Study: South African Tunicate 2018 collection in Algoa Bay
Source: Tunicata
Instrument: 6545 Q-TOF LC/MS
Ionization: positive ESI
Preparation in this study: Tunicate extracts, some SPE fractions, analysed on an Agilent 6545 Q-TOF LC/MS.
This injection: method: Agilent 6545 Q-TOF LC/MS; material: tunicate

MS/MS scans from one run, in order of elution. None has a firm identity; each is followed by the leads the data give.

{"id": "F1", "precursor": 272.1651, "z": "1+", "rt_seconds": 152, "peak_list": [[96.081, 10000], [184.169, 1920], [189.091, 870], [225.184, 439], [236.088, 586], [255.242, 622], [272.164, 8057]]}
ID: Ranked ion formulas (unconfirmed): C17H22NO2+ (51% of fragment height). Top candidate: [M+H]+ of C17H21NO2. If C17H22NO2+: main product ions: 189.091 C12H13O2+, 96.081 C6H10N+.

{"id": "F2", "precursor": 213.1378, "z": "1+", "rt_seconds": 153, "peak_list": [[94.065, 2947, "C6H8N+"], [106.065, 357, "C7H8N+"], [107.073, 6406, "C7H9N+•"], [195.091, 423], [213.138, 10000, "C14H17N2+ precursor"]]}
ID: Ion formula probably C14H17N2+. Confidence 0.82.

{"id": "F3", "precursor": 336.1912, "z": "1+", "rt_seconds": 156, "peak_list": [[86.096, 10000, "C5H12N+"], [114.066, 923, "C4H8N3O+"], [120.081, 1926, "C8H10N+"], [143.118, 557, "C7H15N2O+"], [166.086, 2568, "C9H12NO2+"], [171.112, 1881, "C8H15N2O2+"], [177.102, 1251, "C10H13N2O+"], [223.108, 1726, "C11H15N2O3+"]]}
ID: [M+H]+ of C17H25N3O4; a weak lead is Ile-Gly-Phe, CCC(C)C(N)C(=O)NCC(=O)NC(Cc1ccccc1)C(=O)O or something close to it. Confidence 0.59.
Structure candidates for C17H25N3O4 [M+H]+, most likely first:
Ile-Gly-Phe, CCC(C)C(N)C(=O)NCC(=O)NC(Cc1ccccc1)C(=O)O (59%)
Leu-Gly-Phe, CC(C)CC(N)C(=O)NCC(=O)NC(Cc1ccccc1)C(=O)O (15%)
something else (26%)
